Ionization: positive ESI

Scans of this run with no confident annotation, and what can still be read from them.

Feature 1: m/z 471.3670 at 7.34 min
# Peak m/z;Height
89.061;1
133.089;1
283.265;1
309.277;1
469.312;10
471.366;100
Ion formula probably C27H51O6+. A better scan would help confirm this.

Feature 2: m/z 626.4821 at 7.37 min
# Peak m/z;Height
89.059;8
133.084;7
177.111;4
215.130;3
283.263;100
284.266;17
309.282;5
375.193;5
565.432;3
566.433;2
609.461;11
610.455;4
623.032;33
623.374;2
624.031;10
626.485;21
[M+NH4]+ of C32H64O10; a weak lead is CCCCCCCCCCCCCCCC(=O)OCCOCCOCCOCCOCCOCCOCCOCCO or something close to it. Likely class: Fatty Acyls.
Annotated peaks: 89.059 = C4H9O2+; 283.263 = C18H35O2+; 626.485 = C32H68NO10+ precursor
Chance of each structure for C32H64O10 [M+NH4]+: 70% CCCCCCCCCCCCCCCC(=O)OCCOCCOCCOCCOCCOCCOCCOCCO; 30% none of these

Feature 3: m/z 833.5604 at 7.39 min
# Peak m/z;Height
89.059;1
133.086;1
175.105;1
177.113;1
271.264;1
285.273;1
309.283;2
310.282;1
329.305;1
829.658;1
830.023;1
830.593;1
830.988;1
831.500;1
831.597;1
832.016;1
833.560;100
Small ions: 133.086 C6H13O3+, 89.059 C4H9O2+. Often a marker: 133.086 (polyethylene glycol unit), 89.059 (polyethylene glycol unit); isomers are possible.

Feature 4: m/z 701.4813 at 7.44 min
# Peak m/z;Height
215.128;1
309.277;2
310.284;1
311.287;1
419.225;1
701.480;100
[M+Na]+ of C36H70O11; a weak lead is CCCCCCCCC=CCCCCCCCC(=O)OCCOCCOCCOCCOCCOCCOCCOCCOCCO or something close to it.
Annotated peaks: 215.128 = C11H19O4+; 419.225 = C18H36NaO9+; 701.480 = C36H70NaO11+ precursor
Chance of each structure for C36H70O11 [M+Na]+: 64% CCCCCCCCC=CCCCCCCCC(=O)OCCOCCOCCOCCOCCOCCOCCOCCOCCO; 36% none of these

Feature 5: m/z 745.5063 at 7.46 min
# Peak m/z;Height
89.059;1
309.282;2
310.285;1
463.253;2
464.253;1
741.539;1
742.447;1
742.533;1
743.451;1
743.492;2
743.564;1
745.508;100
Ion formula C38H74NaO12+; adduct and structure open. A better scan would help confirm this.

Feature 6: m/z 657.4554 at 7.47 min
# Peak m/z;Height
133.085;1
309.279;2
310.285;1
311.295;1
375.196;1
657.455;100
[M+Na]+ of C34H66O10; a weak lead is CCCCCCCCC=CCCCCCCCC(=O)OCCOCCOCCOCCOCCOCCOCCOCCO or something close to it. Likely class: Fatty Acyls.
Annotated peaks: 309.279 = C20H37O2+; 311.295 = C20H39O2+; 657.455 = C34H66NaO10+ precursor
Chance of each structure for C34H66O10 [M+Na]+: 65% CCCCCCCCC=CCCCCCCCC(=O)OCCOCCOCCOCCOCCOCCOCCOCCO; 35% none of these

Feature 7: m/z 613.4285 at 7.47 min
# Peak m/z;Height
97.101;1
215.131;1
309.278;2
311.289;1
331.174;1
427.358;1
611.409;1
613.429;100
Ion formula probably C32H62NaO9+. A better scan would help confirm this.

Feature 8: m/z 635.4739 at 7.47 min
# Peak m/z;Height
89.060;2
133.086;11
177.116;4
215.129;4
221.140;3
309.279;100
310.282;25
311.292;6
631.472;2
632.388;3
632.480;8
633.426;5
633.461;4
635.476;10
[M+H]+ of C34H66O10; a weak lead is CCCCCCCCC=CCCCCCCCC(=O)OCCOCCOCCOCCOCCOCCOCCOCCO or something close to it. Likely class: Fatty Acyls. A better scan would help confirm this.
Annotated peaks: 309.279 = C20H37O2+; 635.476 = C34H67O10+ precursor
Chance of each structure for C34H66O10 [M+H]+: 60% CCCCCCCCC=CCCCCCCCC(=O)OCCOCCOCCOCCOCCOCCOCCOCCO; 40% none of these

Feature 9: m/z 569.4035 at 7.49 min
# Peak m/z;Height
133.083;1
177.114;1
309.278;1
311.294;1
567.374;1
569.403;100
Ion formula probably C30H58NaO8+. A better scan would help confirm this.

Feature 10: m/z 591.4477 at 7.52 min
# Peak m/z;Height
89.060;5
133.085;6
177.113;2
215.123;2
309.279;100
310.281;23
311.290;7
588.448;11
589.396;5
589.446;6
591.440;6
Ion C32H63O9+, likely [M+H]+ of C32H62O9; structure open. Likely class: Fatty Acyls.
Annotated peaks: 309.279 = C20H37O2+; 591.440 = C32H63O9+ precursor
Chance of each structure for C32H62O9 [M+H]+: 18% CCCCCCCCC=CCCCCCCCC(=O)OCCOCCOCCOCCOCCOCCOCCO (in silico); 82% none of these

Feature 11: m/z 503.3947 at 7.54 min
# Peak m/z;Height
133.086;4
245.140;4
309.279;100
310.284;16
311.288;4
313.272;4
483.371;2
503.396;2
Ion C28H55O7+, likely [M+H]+ of C28H54O7; structure open. Likely class: Fatty Acyls.
Annotated peaks: 309.279 = C20H37O2+; 313.272 = C19H37O3+; 503.396 = C28H55O7+ precursor

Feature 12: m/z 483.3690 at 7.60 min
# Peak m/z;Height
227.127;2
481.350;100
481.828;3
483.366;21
Ion formula probably C28H51O6+. A better scan would help confirm this.

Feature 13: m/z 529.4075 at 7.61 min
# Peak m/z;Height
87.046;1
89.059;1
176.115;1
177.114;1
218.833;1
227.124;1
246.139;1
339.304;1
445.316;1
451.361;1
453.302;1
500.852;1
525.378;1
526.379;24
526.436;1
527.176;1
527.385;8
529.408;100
Ion formula probably C28H58NaO7+. This ion alone may not settle the call.

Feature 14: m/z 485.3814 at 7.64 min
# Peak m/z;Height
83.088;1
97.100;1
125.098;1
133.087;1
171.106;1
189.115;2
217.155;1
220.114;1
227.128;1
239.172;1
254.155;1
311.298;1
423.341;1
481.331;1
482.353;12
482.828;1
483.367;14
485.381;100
Ion formula probably C26H54NaO6+. A better scan would help confirm this.

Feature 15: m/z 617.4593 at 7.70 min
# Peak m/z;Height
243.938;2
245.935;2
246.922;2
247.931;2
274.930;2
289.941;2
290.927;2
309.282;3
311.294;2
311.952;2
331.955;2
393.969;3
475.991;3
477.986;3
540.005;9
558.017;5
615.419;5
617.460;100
Ion formula probably C32H66NaO9+. This ion alone may not settle the call.

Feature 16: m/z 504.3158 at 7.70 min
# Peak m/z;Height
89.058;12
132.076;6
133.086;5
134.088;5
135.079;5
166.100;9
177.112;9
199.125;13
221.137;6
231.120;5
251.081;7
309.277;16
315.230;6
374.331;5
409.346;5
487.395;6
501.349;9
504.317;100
Ion formula probably C25H46NO9+. A better scan would help confirm this.

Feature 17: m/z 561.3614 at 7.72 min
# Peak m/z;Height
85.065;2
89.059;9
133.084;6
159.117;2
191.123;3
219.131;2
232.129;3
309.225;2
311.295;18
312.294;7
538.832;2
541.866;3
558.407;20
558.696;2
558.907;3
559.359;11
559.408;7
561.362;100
Small ions: 159.117 C12H15+, 85.065 C5H9O+.

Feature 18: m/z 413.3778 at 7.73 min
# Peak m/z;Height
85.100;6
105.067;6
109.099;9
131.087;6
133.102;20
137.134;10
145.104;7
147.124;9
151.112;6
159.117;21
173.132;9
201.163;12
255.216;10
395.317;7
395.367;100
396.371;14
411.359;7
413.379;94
Ion C29H49O+, likely [M+H]+ of C29H48O; structure open. Likely class: Steroids and steroid derivatives.
Annotated peaks: 133.102 = C10H13+; 151.112 = C10H15O+; 159.117 = C12H15+; 173.132 = C13H17+; 201.163 = C15H21+; 395.367 = C29H47+ (loss of H2O); 413.379 = C29H49O+ precursor
Chance of each structure for C29H48O [M+H]+: 10% 4,4-dimethyl-8,14-cholestadien-3beta-ol, CC(C)CCCC(C)C1CC=C2C3=C(CCC21C)C1(C)CCC(O)C(C)(C)C1CC3; 5% CC(C)CCCC(C)C1CCC2C3=CC=C4CCC(O)CCC4(C)C(CCC21C)C3; 85% none of these

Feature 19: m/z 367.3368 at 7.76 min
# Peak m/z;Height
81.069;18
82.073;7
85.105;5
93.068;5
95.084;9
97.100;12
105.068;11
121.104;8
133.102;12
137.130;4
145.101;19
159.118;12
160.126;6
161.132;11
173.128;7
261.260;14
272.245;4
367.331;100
Small ions: 161.132 C12H17+, 145.101 C11H13+, 97.100 C7H13+, 81.069 C6H9+.

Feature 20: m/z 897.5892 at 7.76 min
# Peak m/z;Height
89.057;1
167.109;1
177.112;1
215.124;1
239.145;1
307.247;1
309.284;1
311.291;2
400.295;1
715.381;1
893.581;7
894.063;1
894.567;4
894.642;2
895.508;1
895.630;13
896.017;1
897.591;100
Ion formula probably C44H90KO15+. This ion alone may not settle the call.

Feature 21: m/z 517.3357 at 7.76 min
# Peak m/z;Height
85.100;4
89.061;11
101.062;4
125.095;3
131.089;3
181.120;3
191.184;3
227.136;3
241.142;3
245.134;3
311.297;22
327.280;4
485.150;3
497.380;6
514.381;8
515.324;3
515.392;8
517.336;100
Ion formula probably C27H49O9+. A better scan would help confirm this.

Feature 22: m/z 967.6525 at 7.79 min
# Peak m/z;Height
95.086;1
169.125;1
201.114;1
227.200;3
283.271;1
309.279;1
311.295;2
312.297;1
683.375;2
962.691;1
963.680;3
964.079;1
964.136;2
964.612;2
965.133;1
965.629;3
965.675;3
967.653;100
Ion formula probably C48H96NaO17+. This ion alone may not settle the call.

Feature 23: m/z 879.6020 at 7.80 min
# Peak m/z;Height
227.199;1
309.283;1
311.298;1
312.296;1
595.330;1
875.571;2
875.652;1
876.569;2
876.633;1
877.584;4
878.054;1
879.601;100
Ion formula probably C44H88NaO15+. This ion alone may not settle the call.

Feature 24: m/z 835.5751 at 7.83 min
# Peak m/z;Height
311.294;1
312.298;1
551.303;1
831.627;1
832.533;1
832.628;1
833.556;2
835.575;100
Ion formula probably C42H84NaO14+. This ion alone may not settle the call.

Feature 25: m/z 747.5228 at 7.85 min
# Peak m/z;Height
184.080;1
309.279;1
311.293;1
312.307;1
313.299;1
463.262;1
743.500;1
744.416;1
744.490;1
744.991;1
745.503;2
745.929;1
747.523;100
Ion formula probably C38H76NaO12+.
